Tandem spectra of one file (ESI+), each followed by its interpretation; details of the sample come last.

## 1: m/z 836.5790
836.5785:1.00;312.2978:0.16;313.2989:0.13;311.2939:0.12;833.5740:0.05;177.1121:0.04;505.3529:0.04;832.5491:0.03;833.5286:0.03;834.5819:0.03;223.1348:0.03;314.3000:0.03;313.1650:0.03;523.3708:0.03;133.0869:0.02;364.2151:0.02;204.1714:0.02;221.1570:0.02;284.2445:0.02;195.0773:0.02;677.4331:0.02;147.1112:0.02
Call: Fragments with one fitting formula: 133.0869 C6H13O3+. Commonly read as 133.0869 (polyethylene glycol unit), though other structures fit. It comes off at 478 s.

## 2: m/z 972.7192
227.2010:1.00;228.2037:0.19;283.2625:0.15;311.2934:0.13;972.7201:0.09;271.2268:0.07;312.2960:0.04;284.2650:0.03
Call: Ion C50H102NO16+, likely [M+NH4]+ of C50H98O16; structure open. This scan alone may not settle the call. Confidence 0.87. It comes off at 521 s.
Chance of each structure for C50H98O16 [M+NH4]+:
- CCCCCCCCCCCC(=O)OCCOCCOCCOCCOCCOCCOCCOCCOCCOCCOCCOCCOCCOC(=O)CCCCCCCCCCC (30%)
- CCCCCCCCCCCCCC(=O)OCCOCCOCCOCCOCCOCCOCCOCCOCCOCCOCCOCCOCCOC(=O)CCCCCCCCC (in silico) (6%)
- other (64%)

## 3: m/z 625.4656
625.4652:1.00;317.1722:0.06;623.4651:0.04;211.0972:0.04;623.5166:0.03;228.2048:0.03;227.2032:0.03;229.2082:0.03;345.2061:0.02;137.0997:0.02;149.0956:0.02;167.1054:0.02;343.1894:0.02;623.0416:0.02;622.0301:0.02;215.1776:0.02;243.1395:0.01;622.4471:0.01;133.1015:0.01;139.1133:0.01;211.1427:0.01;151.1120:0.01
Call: Ion formula probably C34H66NaO8+. This ion alone may not settle the call. It comes off at 540 s.

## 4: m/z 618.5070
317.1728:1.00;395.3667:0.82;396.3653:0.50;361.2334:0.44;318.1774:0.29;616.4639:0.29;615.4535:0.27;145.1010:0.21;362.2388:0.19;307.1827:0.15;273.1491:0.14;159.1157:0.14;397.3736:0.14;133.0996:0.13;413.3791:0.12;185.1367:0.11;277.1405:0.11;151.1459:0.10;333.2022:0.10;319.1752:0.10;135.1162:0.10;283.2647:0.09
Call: Ion formula probably C38H68NO5+. This scan alone may not settle the call. Confidence 0.78. It comes off at 551 s.

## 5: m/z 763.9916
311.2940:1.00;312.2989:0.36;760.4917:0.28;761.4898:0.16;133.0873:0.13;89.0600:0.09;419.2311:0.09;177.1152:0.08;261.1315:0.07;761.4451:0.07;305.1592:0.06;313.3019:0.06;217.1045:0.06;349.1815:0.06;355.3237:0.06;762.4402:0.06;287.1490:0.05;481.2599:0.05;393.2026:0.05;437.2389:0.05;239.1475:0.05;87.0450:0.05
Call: Fragments with one fitting formula: 89.0600 C4H9O2+, 87.0450 C4H7O2+. It comes off at 442 s.

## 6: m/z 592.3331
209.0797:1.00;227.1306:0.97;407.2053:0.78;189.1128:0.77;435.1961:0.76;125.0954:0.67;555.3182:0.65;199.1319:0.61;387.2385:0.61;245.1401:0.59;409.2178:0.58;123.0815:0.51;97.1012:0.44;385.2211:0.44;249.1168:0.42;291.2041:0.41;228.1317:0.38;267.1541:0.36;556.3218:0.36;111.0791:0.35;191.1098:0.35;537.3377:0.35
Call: Ion formula probably C28H50NO12+. This ion alone may not settle the call. Confidence 0.67. It comes off at 298 s.

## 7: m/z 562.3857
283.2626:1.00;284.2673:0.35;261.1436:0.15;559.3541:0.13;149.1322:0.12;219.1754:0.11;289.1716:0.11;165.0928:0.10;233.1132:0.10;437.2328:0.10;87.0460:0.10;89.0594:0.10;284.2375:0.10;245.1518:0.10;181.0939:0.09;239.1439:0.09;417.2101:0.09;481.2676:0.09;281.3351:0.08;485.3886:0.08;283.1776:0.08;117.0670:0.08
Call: Fragments with one fitting formula: 149.1322 C11H17+, 89.0594 C4H9O2+. It comes off at 435 s.

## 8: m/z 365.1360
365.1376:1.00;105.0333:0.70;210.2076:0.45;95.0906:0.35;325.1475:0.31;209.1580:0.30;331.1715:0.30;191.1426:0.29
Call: Ion formula C20H22NaO5+; adduct and structure open. This ion alone may not settle the call. It comes off at 364 s.

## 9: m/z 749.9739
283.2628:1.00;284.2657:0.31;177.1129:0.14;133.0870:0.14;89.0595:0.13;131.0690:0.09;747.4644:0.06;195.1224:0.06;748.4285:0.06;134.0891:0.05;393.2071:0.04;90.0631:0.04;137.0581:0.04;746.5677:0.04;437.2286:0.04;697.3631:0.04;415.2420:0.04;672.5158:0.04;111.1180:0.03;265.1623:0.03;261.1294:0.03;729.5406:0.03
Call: Fragments with one fitting formula: 133.0870 C6H13O3+, 89.0595 C4H9O2+. It comes off at 409 s.

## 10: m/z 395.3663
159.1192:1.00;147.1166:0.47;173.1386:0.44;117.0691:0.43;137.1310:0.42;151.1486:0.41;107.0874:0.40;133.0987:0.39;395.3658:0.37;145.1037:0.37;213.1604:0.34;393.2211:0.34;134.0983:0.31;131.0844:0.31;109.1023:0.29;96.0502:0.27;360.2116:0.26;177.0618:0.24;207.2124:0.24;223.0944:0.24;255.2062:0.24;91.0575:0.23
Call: Ion formula probably C29H47+. Much of the strong signal is not assigned to this ion. It comes off at 551 s.

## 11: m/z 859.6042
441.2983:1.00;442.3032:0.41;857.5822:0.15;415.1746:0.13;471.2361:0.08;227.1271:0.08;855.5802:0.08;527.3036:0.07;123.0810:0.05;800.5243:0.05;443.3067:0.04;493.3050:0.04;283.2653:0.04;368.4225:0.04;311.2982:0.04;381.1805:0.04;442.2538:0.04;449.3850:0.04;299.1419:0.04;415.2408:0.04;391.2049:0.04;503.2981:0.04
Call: Ion formula C52H84NaO8+; adduct and structure open. This scan alone may not settle the call. Confidence 0.95. It comes off at 515 s.

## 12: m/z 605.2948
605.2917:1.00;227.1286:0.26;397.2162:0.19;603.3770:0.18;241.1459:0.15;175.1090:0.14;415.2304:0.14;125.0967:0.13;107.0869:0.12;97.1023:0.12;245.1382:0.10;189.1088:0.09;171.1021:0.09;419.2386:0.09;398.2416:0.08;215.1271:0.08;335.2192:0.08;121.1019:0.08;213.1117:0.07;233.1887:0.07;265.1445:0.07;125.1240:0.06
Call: Fragments with one fitting formula: 171.1021 C9H15O3+, 125.0967 C8H13O+, 121.1019 C9H13+. It comes off at 346 s.

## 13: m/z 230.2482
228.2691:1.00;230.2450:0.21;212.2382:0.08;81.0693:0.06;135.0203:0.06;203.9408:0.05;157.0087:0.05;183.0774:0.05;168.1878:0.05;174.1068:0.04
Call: Ion formula probably C14H32NO+. Much of the strong signal is not assigned to this ion. It comes off at 301 s.

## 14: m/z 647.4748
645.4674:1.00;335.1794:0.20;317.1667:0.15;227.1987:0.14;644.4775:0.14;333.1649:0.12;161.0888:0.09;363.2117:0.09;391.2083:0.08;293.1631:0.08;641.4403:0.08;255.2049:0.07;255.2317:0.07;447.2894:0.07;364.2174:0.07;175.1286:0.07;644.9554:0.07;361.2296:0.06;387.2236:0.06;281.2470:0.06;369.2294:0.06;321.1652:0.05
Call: No annotation. It comes off at 558 s.

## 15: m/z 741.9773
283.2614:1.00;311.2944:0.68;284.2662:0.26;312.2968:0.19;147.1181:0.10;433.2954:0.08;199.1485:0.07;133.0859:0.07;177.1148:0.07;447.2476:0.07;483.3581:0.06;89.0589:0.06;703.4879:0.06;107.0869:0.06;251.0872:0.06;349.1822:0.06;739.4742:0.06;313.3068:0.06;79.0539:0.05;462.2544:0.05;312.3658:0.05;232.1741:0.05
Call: Fragments with one fitting formula: 89.0589 C4H9O2+, 79.0539 C6H7+. It comes off at 446 s.

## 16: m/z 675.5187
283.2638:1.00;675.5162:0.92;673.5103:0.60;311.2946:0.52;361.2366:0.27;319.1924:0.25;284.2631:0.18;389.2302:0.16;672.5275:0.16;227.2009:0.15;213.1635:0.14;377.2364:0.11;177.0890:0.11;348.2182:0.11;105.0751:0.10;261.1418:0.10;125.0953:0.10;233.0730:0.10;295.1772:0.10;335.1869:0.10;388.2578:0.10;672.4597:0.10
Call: Not annotated. It comes off at 588 s.

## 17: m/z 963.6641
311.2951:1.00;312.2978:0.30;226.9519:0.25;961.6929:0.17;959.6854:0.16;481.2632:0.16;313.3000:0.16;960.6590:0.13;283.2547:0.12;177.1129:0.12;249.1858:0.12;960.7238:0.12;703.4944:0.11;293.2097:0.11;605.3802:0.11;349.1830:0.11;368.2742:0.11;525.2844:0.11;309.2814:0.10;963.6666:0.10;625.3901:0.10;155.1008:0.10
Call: Not annotated. It comes off at 596 s.

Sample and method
Species: Homo sapiens
Acquired on: maXis
Study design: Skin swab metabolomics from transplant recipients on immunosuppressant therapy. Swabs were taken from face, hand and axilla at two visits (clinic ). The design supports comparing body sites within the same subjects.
Extract: methanol 100%
Material: hand skin swab
Time: lab visit
Clinical group: transplant recipients, chronic illness
Side: Left
Method: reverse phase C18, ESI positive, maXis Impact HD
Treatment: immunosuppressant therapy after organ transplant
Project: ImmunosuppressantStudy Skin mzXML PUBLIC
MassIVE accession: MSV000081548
